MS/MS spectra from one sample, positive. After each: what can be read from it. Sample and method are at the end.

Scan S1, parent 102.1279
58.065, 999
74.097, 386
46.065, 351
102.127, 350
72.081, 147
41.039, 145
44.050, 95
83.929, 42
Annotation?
Likely Triethylamine, CCN(CC)CC (C6H15N, [M+H]+).
Annotated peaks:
- 102.127 C6H16N+ precursor
- 74.097 C4H12N+
- 72.081 C4H10N+
- 58.065 C3H8N+
- 46.065 C2H8N+
- 44.050 C2H6N+
- 41.039 C3H5+
Ranked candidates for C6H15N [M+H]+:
- Triethylamine, CCN(CC)CC: 0.80
- something else: 0.20

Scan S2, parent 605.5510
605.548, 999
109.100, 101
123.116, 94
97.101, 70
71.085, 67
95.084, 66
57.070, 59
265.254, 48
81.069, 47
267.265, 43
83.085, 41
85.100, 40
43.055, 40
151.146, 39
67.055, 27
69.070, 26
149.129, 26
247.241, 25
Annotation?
Best ion formula, uncertain: C39H73O4+.
Annotated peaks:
- 605.548 C39H73O4+ precursor
- 247.241 C18H31+
- 123.116 C9H15+
- 109.100 C8H13+
- 97.101 C7H13+
- 95.084 C7H11+
- 85.100 C6H13+
- 83.085 C6H11+
- 81.069 C6H9+
- 71.085 C5H11+
- 69.070 C5H9+
- 67.055 C5H7+
- 57.070 C4H9+
- 43.055 C3H7+

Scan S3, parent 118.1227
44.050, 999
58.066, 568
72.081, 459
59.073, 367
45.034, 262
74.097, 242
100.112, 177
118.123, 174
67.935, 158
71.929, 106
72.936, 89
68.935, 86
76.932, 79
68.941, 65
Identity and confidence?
Likely N,N-Diethylethanolamine, CCN(CC)CCO (C6H15NO, [M+H]+).
Annotated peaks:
- 118.123 C6H16NO+ precursor
- 100.112 C6H14N+
- 74.097 C4H12N+
- 72.081 C4H10N+
- 58.066 C3H8N+
- 45.034 C2H5O+
- 44.050 C2H6N+
Ranked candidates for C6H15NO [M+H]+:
- N,N-Diethylethanolamine, CCN(CC)CCO: 0.78
- something else: 0.22

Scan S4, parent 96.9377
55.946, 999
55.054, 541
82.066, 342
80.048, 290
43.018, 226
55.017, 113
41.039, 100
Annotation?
No formula scored well. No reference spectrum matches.

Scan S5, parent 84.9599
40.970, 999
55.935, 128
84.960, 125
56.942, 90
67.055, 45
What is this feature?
Likely inorganic or metal-containing ion.

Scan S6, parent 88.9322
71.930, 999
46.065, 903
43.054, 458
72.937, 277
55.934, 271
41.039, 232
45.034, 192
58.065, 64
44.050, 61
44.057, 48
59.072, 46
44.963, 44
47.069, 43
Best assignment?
Reads as iron adduct ion (FeHO2+).

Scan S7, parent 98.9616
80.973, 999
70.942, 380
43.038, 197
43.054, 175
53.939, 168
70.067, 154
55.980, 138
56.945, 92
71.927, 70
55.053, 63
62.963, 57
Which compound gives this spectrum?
Likely inorganic or metal-containing ion.

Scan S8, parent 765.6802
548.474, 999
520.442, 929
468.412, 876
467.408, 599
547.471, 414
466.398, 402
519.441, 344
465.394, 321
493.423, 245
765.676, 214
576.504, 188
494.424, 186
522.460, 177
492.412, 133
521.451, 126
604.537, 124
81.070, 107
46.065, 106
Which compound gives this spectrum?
Low-mass fragments fit 81.070 C6H9+, 46.065 C2H8N+. No formula scored well. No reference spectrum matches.

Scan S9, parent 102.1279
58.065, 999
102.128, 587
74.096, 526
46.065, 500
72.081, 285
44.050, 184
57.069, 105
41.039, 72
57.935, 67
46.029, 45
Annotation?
Likely Triethylamine, CCN(CC)CC (C6H15N, [M+H]+).
Annotated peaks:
- 102.128 C6H16N+ precursor
- 74.096 C4H12N+
- 72.081 C4H10N+
- 58.065 C3H8N+
- 57.069 C4H9+
- 46.065 C2H8N+
- 44.050 C2H6N+
- 41.039 C3H5+
Ranked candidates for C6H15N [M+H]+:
- Triethylamine, CCN(CC)CC: 0.80
- something else: 0.20

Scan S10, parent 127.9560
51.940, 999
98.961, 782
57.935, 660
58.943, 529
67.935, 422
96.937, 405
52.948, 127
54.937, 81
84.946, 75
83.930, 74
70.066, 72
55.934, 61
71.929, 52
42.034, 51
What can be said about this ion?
Likely inorganic or metal-containing ion.

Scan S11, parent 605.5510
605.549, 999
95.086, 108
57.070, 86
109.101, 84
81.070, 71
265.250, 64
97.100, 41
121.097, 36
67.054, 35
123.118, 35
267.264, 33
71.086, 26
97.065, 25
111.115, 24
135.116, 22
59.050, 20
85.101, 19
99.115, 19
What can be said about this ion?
Low-mass fragments fit 109.101 C8H13+, 97.065 C6H9O+, 81.070 C6H9+, 67.054 C5H7+, 57.070 C4H9+. No formula scored well. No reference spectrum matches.

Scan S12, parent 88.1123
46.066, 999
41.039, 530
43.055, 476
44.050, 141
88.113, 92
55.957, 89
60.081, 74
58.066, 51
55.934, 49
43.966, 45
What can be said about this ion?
Likely formula C5H13N ([M+H]+, ion C5H14N+). Likely class: Organonitrogen compounds.
Annotated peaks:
- 88.113 C5H14N+ precursor
- 60.081 C3H10N+
- 58.066 C3H8N+
- 46.066 C2H8N+
- 44.050 C2H6N+
- 43.055 C3H7+
- 41.039 C3H5+
Ranked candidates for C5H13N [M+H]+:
- N-ethylpropan-1-amine, CCCNCC: 0.16
- N,N-dimethylpropan-1-amine, CCCN(C)C: 0.08
- N-ethylpropan-2-amine, CCNC(C)C: 0.04
- methanidyl-methyl-propan-2-ylazanium, [CH2-][NH+](C)C(C)C: 0.03
- something else: 0.69

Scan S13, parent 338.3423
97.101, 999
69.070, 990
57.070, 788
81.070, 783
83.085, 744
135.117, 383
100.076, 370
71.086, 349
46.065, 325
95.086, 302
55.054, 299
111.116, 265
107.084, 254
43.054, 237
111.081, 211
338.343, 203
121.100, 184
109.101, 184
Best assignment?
A weak lead: FA 22:1 amide, C22H43NO, [M+H]+.
Annotated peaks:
- 338.343 C22H44NO+ precursor
- 135.117 C10H15+
- 121.100 C9H13+
- 111.116 C8H15+
- 111.081 C7H11O+
- 109.101 C8H13+
- 100.076 C5H10NO+
- 97.101 C7H13+
- 95.086 C7H11+
- 83.085 C6H11+
- 81.070 C6H9+
- 71.086 C5H11+
- 69.070 C5H9+
- 57.070 C4H9+
- 55.054 C4H7+
- 46.065 C2H8N+
- 43.054 C3H7+

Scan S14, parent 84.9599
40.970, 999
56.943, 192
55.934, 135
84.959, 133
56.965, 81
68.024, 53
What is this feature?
Likely inorganic or metal-containing ion.

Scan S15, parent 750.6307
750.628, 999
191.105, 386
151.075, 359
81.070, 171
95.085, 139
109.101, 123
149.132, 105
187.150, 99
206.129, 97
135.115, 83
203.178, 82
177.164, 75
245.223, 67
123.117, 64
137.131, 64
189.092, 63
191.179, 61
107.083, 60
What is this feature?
Low-mass fragments fit 149.132 C11H17+, 123.117 C9H15+, 109.101 C8H13+, 81.070 C6H9+. No formula scored well. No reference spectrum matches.

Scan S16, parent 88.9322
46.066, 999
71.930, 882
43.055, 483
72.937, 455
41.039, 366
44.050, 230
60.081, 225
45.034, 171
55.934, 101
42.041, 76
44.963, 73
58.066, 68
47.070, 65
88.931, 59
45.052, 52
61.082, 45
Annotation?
Reads as iron adduct ion (FeHO2+).

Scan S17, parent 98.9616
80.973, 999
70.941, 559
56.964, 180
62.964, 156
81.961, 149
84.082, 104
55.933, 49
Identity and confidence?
Likely inorganic or metal-containing ion.

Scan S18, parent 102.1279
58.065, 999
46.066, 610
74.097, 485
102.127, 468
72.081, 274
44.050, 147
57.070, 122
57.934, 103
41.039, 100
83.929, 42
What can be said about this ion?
Likely Triethylamine, CCN(CC)CC (C6H15N, [M+H]+).
Annotated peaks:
- 102.127 C6H16N+ precursor
- 74.097 C4H12N+
- 72.081 C4H10N+
- 58.065 C3H8N+
- 57.070 C4H9+
- 46.066 C2H8N+
- 44.050 C2H6N+
- 41.039 C3H5+
Ranked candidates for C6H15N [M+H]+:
- Triethylamine, CCN(CC)CC: 0.80
- something else: 0.20

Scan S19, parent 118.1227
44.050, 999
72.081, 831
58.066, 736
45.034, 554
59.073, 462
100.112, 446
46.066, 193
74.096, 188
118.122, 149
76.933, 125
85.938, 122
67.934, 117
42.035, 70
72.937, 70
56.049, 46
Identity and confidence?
Likely N,N-Diethylethanolamine, CCN(CC)CCO (C6H15NO, [M+H]+).
Annotated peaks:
- 118.122 C6H16NO+ precursor
- 100.112 C6H14N+
- 74.096 C4H12N+
- 72.081 C4H10N+
- 58.066 C3H8N+
- 56.049 C3H6N+
- 46.066 C2H8N+
- 45.034 C2H5O+
- 44.050 C2H6N+
- 42.035 C2H4N+
Ranked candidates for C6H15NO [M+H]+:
- N,N-Diethylethanolamine, CCN(CC)CCO: 0.78
- something else: 0.22

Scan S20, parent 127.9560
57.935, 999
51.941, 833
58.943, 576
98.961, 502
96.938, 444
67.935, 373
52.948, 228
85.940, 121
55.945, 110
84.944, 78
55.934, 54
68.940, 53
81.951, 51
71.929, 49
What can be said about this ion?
Likely inorganic or metal-containing ion.

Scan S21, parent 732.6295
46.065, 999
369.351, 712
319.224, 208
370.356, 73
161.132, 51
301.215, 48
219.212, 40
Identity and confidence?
Low-mass fragments fit 161.132 C12H17+, 46.065 C2H8N+. No formula scored well. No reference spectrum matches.

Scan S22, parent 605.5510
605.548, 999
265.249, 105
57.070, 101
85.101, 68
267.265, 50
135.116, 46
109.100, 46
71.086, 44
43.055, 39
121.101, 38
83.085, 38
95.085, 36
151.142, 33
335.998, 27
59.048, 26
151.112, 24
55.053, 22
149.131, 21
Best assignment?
Best ion formula, uncertain: C39H73O4+.
Annotated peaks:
- 605.548 C39H73O4+ precursor
- 151.112 C10H15O+
- 149.131 C11H17+
- 135.116 C10H15+
- 121.101 C9H13+
- 95.085 C7H11+
- 85.101 C6H13+
- 83.085 C6H11+
- 71.086 C5H11+
- 57.070 C4H9+
- 55.053 C4H7+
- 43.055 C3H7+

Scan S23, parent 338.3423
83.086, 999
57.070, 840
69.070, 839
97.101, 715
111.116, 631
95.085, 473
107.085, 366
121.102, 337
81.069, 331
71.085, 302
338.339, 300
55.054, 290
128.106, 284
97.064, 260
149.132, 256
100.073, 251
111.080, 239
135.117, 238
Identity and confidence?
A weak lead: FA 22:1 amide, C22H43NO, [M+H]+.
Annotated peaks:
- 338.339 C22H44NO+ precursor
- 149.132 C11H17+
- 135.117 C10H15+
- 111.116 C8H15+
- 111.080 C7H11O+
- 107.085 C8H11+
- 97.101 C7H13+
- 97.064 C6H9O+
- 95.085 C7H11+
- 83.086 C6H11+
- 81.069 C6H9+
- 71.085 C5H11+
- 69.070 C5H9+
- 57.070 C4H9+
- 55.054 C4H7+

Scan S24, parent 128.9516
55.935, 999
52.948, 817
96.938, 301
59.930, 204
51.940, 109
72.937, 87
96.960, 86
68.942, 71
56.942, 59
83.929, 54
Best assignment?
Likely inorganic or metal-containing ion.

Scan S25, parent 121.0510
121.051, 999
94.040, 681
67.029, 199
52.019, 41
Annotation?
Likely Purine, c1ncc2nc[nH]c2n1 (C5H4N4, [M+H]+).
Annotated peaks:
- 121.051 C5H5N4+ precursor
- 94.040 C4H4N3+
- 67.029 C3H3N2+
- 52.019 C3H2N+
Ranked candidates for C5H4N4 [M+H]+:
- Purine, c1ncc2nc[nH]c2n1: 0.86
- something else: 0.14

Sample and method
Organism or sample type: Homo sapiens
Instrument: 6545 Q-TOF LC/MS
Dose: 15 uL injection
Project: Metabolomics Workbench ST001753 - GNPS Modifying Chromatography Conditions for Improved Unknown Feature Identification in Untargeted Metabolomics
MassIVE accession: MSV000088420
